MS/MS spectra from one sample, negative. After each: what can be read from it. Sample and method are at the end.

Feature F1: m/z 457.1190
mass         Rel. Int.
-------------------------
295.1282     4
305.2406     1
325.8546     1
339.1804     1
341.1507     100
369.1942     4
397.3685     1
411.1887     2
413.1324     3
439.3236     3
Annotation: Tentative formulas, best first: C21H21N4O6S- (47% of fragment height). The spectrum may be mixed. Retention 24.1 min. CE 35.

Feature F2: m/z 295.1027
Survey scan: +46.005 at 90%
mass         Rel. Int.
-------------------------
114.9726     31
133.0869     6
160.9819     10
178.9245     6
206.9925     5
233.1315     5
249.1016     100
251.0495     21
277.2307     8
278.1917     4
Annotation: Composition C11H19O9-; not identified further. A better scan would help confirm this. Retention 24.2 min. CE 35.

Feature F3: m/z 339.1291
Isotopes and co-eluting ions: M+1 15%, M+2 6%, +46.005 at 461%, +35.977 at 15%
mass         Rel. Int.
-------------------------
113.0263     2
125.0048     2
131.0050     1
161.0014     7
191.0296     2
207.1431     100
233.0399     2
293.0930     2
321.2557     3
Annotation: Best ion formula, uncertain: C13H23O10-. A better scan would help confirm this. Some main peaks are unassigned, so the spectrum may be mixed. Retention 24.2 min. CE 35.

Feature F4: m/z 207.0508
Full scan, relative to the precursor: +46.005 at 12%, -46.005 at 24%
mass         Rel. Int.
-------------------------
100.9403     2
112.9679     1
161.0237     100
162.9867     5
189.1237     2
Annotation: Best ion formula, uncertain: C7H11O7-. This ion alone may not settle the call. Some main peaks are unassigned, so the spectrum may be mixed. Retention 24.2 min. CE 35.

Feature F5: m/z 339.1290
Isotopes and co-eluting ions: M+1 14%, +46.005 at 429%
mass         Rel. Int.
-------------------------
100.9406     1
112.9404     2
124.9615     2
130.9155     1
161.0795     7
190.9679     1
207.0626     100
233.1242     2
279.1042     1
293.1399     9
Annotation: Best ion formula, uncertain: C13H23O10-. A better scan would help confirm this. Some main peaks are unassigned, so the spectrum may be mixed. Retention 24.2 min. CE 35.

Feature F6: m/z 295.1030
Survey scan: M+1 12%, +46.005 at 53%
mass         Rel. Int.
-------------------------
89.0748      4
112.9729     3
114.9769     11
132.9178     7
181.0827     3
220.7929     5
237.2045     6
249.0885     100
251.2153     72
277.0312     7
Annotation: Composition C11H19O9-; not identified further. A better scan would help confirm this. Some main peaks are unassigned, so the spectrum may be mixed. Retention 24.3 min. CE 35.

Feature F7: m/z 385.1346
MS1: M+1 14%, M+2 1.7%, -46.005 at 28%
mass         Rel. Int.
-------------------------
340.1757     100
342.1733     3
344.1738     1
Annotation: Best ion formula, uncertain: C14H25O12-. This ion alone may not settle the call. Some main peaks are unassigned, so the spectrum may be mixed. Retention 24.3 min. CE 35.

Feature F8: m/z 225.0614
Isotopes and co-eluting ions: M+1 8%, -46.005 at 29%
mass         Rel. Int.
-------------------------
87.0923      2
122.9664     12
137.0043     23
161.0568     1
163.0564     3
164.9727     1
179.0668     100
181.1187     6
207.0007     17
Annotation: Best ion formula, uncertain: C7H13O8-. A better scan would help confirm this. Some main peaks are unassigned, so the spectrum may be mixed. Retention 24.4 min. CE 35.

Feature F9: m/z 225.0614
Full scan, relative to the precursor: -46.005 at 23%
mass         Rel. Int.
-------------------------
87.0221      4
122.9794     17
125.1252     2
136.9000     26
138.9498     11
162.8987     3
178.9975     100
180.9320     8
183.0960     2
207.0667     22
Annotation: Composition C7H13O8-; not identified further. A better scan would help confirm this. Some main peaks are unassigned, so the spectrum may be mixed. Retention 24.4 min. CE 35.

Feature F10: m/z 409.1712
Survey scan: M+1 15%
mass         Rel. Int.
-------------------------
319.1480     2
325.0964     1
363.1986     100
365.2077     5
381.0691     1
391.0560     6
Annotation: Best ion formula, uncertain: C17H29O11-. A better scan would help confirm this. Some main peaks are unassigned, so the spectrum may be mixed. Retention 24.7 min. CE 35.

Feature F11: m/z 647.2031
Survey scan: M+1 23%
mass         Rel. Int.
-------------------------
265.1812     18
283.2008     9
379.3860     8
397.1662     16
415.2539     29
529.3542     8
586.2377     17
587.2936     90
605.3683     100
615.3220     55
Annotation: Best ion formula, uncertain: C24H39O20-. Some main peaks are unassigned, so the spectrum may be mixed. Retention 24.7 min. CE 35.

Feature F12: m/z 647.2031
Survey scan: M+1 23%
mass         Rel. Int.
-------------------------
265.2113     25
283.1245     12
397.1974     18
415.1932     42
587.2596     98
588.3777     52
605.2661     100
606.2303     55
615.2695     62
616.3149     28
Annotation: Best ion formula, uncertain: C24H39O20-. A better scan would help confirm this. Some main peaks are unassigned, so the spectrum may be mixed. Retention 24.7 min. CE 35.

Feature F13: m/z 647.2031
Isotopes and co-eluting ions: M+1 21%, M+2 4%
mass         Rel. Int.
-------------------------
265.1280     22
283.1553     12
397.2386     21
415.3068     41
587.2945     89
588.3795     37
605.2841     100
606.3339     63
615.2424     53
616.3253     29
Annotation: Best ion formula, uncertain: C24H39O20-. Some main peaks are unassigned, so the spectrum may be mixed. Retention 24.7 min. CE 35.

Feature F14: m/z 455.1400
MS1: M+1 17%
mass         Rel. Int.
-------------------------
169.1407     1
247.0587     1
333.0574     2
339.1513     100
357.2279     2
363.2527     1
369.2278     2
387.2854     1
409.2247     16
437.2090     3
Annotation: Tentative formulas, best first: C25H22F3N2OS- (48% of fragment height). Retention 24.8 min. CE 35.

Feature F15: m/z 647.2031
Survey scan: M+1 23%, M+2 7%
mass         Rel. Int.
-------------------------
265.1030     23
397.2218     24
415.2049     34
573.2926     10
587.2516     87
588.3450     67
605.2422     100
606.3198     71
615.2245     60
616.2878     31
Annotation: Best ion formula, uncertain: C24H39O20-. A better scan would help confirm this. Some main peaks are unassigned, so the spectrum may be mixed. Retention 24.8 min. CE 35.

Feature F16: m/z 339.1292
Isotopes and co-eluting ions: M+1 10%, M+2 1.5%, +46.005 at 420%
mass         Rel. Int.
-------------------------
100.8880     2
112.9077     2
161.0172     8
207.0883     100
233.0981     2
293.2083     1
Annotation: Best ion formula, uncertain: C13H23O10-. A better scan would help confirm this. Retention 24.8 min. CE 35.
Peak formulas, by exact mass: m/z 207.0883 C8H15O6-

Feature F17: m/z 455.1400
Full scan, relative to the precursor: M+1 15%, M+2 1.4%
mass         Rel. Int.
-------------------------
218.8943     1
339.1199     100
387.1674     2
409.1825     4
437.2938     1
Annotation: Tentative formulas, best first: C28H21F2N2S- (74% of fragment height); C25H22F3N2OS- (74% of fragment height). Retention 24.8 min. CE 35.

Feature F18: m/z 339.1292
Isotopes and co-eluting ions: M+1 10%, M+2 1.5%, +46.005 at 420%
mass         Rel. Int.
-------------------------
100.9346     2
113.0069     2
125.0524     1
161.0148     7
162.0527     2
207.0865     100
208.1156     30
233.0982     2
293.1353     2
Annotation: Best ion formula, uncertain: C13H23O10-. Retention 24.8 min. CE 35.
Peak formulas, by exact mass: m/z 207.0865 C8H15O6-

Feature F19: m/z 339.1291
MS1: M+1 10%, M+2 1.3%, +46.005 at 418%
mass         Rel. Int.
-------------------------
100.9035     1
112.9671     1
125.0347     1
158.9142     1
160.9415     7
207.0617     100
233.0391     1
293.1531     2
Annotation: Best ion formula, uncertain: C13H23O10-. A better scan would help confirm this. Some main peaks are unassigned, so the spectrum may be mixed. Retention 24.8 min. CE 35.

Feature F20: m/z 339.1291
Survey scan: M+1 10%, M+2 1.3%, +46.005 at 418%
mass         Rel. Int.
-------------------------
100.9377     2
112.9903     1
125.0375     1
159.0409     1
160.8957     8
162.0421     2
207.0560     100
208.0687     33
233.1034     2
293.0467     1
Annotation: Best ion formula, uncertain: C13H23O10-. A better scan would help confirm this. Some main peaks are unassigned, so the spectrum may be mixed. Retention 24.8 min. CE 35.

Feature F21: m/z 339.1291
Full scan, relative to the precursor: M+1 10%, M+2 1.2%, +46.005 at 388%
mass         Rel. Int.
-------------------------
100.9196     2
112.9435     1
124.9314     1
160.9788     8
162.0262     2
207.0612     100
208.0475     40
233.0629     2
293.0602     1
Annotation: Best ion formula, uncertain: C13H23O10-. A better scan would help confirm this. Some main peaks are unassigned, so the spectrum may be mixed. Retention 24.9 min. CE 35.

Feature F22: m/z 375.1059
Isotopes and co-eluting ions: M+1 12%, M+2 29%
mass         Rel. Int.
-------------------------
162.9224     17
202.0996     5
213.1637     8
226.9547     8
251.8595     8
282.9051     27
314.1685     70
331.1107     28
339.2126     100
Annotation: Best ion formula, uncertain: C13H24ClO10-. This ion alone may not settle the call. Some main peaks are unassigned, so the spectrum may be mixed. Retention 25.0 min. CE 35.

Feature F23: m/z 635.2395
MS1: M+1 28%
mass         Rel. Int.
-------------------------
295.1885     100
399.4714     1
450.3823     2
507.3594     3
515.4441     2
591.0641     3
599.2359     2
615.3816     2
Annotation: Tentative formulas, best first: C37H35N2O8- (50% of fragment height). Retention 25.0 min. CE 35.

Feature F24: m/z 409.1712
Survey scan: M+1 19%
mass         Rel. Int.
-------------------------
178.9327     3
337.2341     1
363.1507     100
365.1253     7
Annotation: Best ion formula, uncertain: C17H29O11-. A better scan would help confirm this. Some main peaks are unassigned, so the spectrum may be mixed. Retention 25.2 min. CE 35.

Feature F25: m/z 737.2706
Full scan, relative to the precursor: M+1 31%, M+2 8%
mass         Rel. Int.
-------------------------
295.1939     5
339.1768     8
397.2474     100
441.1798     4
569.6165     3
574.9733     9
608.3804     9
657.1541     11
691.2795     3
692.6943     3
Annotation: Tentative formulas, best first: C41H41N2O11- (59% of fragment height). Retention 25.2 min. CE 35.

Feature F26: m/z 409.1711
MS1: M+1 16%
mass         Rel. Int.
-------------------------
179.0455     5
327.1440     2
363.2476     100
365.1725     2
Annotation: Best ion formula, uncertain: C17H29O11-. A better scan would help confirm this. Some main peaks are unassigned, so the spectrum may be mixed. Retention 25.2 min. CE 35.

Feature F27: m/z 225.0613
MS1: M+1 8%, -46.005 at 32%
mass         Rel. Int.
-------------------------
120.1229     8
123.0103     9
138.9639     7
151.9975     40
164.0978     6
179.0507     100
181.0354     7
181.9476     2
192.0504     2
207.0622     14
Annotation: Best ion formula, uncertain: C7H13O8-. Some main peaks are unassigned, so the spectrum may be mixed. Retention 25.4 min. CE 35.

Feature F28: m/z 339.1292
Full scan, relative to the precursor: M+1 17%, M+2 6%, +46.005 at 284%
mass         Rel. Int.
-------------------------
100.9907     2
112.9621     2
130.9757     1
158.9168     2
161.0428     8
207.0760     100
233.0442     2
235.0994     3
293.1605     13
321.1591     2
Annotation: Composition C13H23O10-; not identified further. A better scan would help confirm this. Some main peaks are unassigned, so the spectrum may be mixed. Retention 25.4 min. CE 35.

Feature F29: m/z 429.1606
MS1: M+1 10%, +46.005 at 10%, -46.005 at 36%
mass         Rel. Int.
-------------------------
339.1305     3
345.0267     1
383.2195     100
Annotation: Best ion formula, uncertain: C16H29O13-. This ion alone may not settle the call. Some main peaks are unassigned, so the spectrum may be mixed. Retention 25.4 min. CE 35.

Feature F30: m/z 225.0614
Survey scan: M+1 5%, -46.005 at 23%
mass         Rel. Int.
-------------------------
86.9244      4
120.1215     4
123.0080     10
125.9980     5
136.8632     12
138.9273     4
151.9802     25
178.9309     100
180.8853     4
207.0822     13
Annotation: Best ion formula, uncertain: C7H13O8-. A better scan would help confirm this. Some main peaks are unassigned, so the spectrum may be mixed. Retention 25.4 min. CE 35.

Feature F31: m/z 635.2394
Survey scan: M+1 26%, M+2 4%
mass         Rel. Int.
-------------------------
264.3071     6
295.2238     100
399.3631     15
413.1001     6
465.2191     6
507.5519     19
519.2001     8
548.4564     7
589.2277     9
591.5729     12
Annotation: Tentative formulas, best first: C26H43N4O10S2- (50% of fragment height). Retention 25.7 min. CE 35.

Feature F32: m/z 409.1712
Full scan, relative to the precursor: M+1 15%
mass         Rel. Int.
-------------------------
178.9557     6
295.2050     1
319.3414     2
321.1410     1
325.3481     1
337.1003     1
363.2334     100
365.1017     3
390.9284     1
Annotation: Best ion formula, uncertain: C17H29O11-. This ion alone may not settle the call. Some main peaks are unassigned, so the spectrum may be mixed. Retention 25.9 min. CE 35.

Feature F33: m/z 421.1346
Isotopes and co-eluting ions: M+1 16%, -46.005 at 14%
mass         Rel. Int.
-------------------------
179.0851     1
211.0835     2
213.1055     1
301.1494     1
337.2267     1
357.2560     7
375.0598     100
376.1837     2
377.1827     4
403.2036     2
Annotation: Composition C17H25O12-; not identified further. A better scan would help confirm this. Some main peaks are unassigned, so the spectrum may be mixed. Retention 26.1 min. CE 35.

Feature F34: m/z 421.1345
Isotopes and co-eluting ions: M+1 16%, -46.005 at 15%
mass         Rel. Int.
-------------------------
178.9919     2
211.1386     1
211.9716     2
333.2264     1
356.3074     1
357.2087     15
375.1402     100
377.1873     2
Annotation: Composition C17H25O12-; not identified further. A better scan would help confirm this. Some main peaks are unassigned, so the spectrum may be mixed. Retention 26.2 min. CE 35.

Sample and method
Listed for the study as a whole: Petroselinum crispum, blank sample
Mass spectrometer: LTQ-FT (Thermo Fisher Scientific)
Sample metadata: cultivar: Paramount; treatment: cultivation shelf grown, 34S labeled; organism: Petroselinum crispum; tissue: shoot
Project: LC-MS analysis of parsley
